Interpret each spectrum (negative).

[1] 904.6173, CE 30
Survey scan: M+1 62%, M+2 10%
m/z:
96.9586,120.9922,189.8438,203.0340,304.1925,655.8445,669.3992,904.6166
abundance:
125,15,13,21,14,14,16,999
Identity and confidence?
Probably SHexCer 42:2;O3, C48H91NO12S, as [M-H]-. Confidence 0.72. Eluted at 5.3 min.
Fragment ions: 904.6166 = C48H90NO12S- precursor; 304.1925 = C15H30NO3S-; 203.0340 = C11H7O4-; 96.9586 = HO4S-

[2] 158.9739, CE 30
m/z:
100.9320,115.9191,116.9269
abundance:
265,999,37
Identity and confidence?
Likely inorganic or metal-containing ion. Confidence 0.80. Eluted at 5.3 min.

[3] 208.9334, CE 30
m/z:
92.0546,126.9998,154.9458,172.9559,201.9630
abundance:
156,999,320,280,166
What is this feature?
Likely inorganic or metal-containing ion. This scan alone may not settle the call. Confidence 0.78. Eluted at 5.3 min.

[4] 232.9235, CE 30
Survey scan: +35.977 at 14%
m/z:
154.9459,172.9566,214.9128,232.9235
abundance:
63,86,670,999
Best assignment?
Likely inorganic or metal-containing ion. Confidence 0.80. Eluted at 5.3 min.

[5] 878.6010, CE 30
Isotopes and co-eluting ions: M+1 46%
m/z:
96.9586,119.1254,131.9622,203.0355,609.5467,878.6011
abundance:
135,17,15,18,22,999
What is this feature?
Likely formula C46H89NO12S ([M-H]-, ion C46H88NO12S-). Confidence 0.82. Eluted at 5.4 min.
Fragment ions: 878.6011 = C46H88NO12S- precursor; 96.9586 = HO4S-

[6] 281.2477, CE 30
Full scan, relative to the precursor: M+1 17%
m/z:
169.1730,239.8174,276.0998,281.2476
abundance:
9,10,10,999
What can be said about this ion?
Ion formula C18H33O2-; adduct and structure open. Possibly formed in the source. Eluted at 5.4 min.

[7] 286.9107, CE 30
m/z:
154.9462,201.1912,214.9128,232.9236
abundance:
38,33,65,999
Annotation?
Likely inorganic or metal-containing ion. This scan alone may not settle the call. Confidence 0.78. Eluted at 5.4 min.

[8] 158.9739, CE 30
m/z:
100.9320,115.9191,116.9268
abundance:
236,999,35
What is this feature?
Likely inorganic or metal-containing ion. Confidence 0.80. Eluted at 5.4 min.

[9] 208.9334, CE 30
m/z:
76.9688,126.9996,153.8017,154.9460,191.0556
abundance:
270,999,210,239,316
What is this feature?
Likely inorganic or metal-containing ion. This scan alone may not settle the call. Confidence 0.78. Eluted at 5.4 min.

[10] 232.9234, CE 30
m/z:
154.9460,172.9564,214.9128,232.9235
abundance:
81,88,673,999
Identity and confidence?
Likely inorganic or metal-containing ion. Confidence 0.80. Eluted at 5.4 min.

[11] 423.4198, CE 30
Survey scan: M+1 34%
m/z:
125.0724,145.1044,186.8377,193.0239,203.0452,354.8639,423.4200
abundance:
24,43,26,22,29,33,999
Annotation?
Ion formula probably C28H55O2-. Eluted at 5.4 min.

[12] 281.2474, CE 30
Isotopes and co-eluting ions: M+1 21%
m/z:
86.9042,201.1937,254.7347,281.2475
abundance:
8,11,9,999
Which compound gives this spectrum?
Ion formula probably C18H33O2-. Possibly formed in the source. Eluted at 5.4 min.

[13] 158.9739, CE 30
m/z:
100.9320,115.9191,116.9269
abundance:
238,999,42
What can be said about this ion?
Likely inorganic or metal-containing ion. Confidence 0.80. Eluted at 5.4 min.

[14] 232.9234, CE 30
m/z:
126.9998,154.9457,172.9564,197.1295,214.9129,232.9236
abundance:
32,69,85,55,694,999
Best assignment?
Likely inorganic or metal-containing ion. Confidence 0.80. Eluted at 5.4 min.

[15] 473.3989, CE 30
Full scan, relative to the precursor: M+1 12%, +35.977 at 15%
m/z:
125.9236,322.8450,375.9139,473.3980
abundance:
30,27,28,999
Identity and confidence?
Ion formula probably C31H53O3-. This scan alone may not settle the call. Eluted at 5.4 min.

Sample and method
Organism or sample type: Homo sapiens
Acquired on: Thermo Q Exactive Plus Orbitrap
This injection: method: CSH, negative mode; time: time point 16; material: jejunum lumen supernatant; factor: Time point 16
Project: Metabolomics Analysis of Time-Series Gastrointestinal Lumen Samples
